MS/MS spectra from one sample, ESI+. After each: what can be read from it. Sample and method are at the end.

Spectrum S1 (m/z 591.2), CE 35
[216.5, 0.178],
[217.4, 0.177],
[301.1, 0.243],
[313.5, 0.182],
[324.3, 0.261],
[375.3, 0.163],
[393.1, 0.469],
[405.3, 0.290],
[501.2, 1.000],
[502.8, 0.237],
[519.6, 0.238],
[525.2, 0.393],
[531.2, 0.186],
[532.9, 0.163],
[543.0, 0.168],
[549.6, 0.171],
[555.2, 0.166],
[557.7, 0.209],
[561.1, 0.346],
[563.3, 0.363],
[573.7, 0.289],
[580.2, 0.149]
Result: Ion formula probably C27H36NaO13+. The call may need more than this one scan. Retention time: 22.9 min.

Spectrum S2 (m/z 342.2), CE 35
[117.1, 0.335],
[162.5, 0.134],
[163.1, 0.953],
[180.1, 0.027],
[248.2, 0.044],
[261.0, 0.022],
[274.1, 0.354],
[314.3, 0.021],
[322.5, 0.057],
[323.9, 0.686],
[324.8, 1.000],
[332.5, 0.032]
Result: Ion formula probably C13H28NO9+. The call may need more than this one scan. Retention time: 16.1 min.

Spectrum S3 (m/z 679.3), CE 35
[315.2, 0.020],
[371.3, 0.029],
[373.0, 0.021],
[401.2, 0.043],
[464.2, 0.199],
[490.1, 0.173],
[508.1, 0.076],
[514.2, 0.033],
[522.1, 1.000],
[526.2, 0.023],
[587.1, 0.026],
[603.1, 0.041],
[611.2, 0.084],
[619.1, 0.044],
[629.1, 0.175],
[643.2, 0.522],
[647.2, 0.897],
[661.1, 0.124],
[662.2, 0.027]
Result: Ion formula probably C35H43N4O10+. The call may need more than this one scan. Retention time: 24.6 min.

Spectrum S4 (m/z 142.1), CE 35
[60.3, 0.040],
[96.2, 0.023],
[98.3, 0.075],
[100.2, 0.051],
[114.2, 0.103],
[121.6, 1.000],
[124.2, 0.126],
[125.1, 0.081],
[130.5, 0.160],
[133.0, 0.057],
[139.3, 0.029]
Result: Ion formula probably C6H12N3O+. The call may need more than this one scan. Retention time: 16.2 min.

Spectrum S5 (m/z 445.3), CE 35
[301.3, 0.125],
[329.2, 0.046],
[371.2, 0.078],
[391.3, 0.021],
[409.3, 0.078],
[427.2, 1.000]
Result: Ion formula probably C27H41O5+. The call may need more than this one scan. Retention time: 21.7 min.

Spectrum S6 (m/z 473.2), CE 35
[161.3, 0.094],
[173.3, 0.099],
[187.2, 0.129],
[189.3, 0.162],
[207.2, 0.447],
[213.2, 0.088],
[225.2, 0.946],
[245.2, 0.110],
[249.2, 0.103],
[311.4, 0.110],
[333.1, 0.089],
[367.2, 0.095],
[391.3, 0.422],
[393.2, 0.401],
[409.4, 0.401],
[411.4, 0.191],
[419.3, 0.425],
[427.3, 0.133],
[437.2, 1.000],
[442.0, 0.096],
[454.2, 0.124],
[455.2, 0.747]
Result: Ion formula probably C22H33O11+. The call may need more than this one scan. Retention time: 23.3 min.

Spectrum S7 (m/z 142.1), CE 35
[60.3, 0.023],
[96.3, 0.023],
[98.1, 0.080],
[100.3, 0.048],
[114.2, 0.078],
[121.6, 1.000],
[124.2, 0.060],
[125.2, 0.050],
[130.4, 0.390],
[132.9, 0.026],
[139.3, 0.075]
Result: Ion formula probably C6H12N3O+. The call may need more than this one scan. Retention time: 16.1 min.

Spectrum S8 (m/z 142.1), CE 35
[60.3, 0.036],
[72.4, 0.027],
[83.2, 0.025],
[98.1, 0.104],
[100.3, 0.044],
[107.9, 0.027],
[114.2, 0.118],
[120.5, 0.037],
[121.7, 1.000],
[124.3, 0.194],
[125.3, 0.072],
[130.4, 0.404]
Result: Ion formula probably C6H12N3O+. The call may need more than this one scan. Retention time: 16.2 min.

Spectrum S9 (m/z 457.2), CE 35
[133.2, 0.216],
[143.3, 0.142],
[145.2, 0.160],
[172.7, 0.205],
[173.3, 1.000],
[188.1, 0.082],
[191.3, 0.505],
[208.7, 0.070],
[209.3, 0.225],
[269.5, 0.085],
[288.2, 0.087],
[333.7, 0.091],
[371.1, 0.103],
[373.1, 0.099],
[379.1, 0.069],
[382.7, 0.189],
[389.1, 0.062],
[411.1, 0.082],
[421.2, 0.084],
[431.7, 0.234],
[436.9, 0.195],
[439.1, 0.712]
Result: Ion formula probably C22H33O10+. The call may need more than this one scan. Retention time: 22.5 min.

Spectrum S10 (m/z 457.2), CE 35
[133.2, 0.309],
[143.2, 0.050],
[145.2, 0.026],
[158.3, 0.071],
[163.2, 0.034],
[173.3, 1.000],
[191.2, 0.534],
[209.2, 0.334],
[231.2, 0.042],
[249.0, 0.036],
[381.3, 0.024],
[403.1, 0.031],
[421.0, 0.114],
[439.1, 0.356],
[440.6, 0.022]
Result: Ion formula probably C22H33O10+. The call may need more than this one scan. Retention time: 22.4 min.

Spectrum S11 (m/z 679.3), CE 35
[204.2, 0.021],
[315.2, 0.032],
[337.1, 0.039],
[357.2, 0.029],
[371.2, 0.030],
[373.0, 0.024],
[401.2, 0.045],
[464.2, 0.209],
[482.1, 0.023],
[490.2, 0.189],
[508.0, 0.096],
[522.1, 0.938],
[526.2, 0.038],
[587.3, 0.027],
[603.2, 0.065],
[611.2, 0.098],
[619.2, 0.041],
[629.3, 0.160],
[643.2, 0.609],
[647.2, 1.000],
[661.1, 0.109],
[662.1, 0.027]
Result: Ion formula probably C35H43N4O10+. The call may need more than this one scan. Retention time: 24.6 min.

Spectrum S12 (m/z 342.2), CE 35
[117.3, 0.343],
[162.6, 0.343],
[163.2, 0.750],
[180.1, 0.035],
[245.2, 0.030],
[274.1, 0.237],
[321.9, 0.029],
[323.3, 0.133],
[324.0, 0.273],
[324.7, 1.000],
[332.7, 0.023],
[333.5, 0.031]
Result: Ion formula probably C13H28NO9+. The call may need more than this one scan. Retention time: 16.2 min.

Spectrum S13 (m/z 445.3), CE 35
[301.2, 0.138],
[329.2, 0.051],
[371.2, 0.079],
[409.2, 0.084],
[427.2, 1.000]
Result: Ion formula probably C27H41O5+. The call may need more than this one scan. Retention time: 21.8 min.

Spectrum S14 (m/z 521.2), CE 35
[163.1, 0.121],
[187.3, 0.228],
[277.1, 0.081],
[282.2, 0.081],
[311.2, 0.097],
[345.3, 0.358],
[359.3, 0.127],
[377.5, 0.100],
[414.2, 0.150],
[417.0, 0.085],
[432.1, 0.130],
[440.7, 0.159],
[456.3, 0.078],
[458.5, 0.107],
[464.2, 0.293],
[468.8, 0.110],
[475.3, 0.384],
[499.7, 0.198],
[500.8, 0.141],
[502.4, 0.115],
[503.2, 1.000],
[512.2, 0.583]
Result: Ion formula probably C26H33O11+. The call may need more than this one scan. Retention time: 18.9 min.

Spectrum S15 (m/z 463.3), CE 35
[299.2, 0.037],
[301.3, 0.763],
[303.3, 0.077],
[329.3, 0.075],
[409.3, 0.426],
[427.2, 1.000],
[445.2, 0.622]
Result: Ion formula probably C27H43O6+. The call may need more than this one scan. Retention time: 21.8 min.

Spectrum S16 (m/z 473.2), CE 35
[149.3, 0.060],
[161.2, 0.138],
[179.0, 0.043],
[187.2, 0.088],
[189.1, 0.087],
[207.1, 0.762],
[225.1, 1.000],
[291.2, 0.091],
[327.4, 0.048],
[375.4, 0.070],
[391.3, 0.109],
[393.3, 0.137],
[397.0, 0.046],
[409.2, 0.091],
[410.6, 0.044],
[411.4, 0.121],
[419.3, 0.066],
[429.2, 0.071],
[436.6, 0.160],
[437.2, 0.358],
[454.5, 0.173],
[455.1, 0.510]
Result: Ion formula probably C22H33O11+. The call may need more than this one scan. Retention time: 23.2 min.

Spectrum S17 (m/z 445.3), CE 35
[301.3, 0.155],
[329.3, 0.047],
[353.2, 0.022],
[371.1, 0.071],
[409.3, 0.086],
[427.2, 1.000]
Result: Ion formula probably C27H41O5+. The call may need more than this one scan. Retention time: 21.8 min.

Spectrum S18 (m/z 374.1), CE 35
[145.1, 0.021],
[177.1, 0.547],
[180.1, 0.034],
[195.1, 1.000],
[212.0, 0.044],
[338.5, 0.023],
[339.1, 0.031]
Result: Ion formula probably C16H24NO9+. The call may need more than this one scan. Retention time: 18.8 min.

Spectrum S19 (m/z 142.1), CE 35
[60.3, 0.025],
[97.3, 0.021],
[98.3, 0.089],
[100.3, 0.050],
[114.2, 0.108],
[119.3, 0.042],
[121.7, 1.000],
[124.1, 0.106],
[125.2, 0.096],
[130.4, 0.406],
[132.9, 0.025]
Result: Ion formula probably C6H12N3O+. The call may need more than this one scan. Retention time: 16.2 min.

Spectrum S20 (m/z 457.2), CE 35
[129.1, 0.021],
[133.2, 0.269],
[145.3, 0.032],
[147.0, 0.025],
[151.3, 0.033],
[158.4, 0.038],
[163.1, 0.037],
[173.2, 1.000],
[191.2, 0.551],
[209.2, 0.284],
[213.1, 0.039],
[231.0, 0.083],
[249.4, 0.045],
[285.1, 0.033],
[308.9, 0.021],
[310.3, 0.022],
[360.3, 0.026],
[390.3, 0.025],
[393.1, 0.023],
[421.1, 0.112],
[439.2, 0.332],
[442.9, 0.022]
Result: Ion formula probably C22H33O10+. The call may need more than this one scan. Retention time: 22.4 min.

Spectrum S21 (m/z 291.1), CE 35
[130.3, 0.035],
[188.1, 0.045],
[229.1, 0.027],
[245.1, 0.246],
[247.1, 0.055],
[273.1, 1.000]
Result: Tentatively Malonyltryptophan, O=C(O)CC(=O)NC(Cc1c[nH]c2ccccc12)C(=O)O or a related isomer (C14H14N2O5, [M+H]+). The call may need more than this one scan. Retention time: 23.2 min.
Ranked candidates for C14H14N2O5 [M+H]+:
- Malonyltryptophan, O=C(O)CC(=O)NC(Cc1c[nH]c2ccccc12)C(=O)O 0.37
- something else 0.63

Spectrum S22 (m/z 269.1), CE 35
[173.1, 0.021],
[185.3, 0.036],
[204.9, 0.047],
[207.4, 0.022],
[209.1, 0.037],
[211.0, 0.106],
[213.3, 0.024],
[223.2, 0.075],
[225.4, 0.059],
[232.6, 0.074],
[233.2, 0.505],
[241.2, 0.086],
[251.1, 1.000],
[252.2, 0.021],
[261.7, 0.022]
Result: Ion formula probably C14H21O5+. The call may need more than this one scan. Retention time: 23.2 min.

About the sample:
Species named by the depositors: Spinacia oleracea
MS platform: LTQ-FT (Thermo Fisher Scientific)
Sample: tissue: leaf; organism: Spinacia oleracea; cultivar: Wasesaradaakari
Project: Comparison of leaf metabolites among spinach varieties
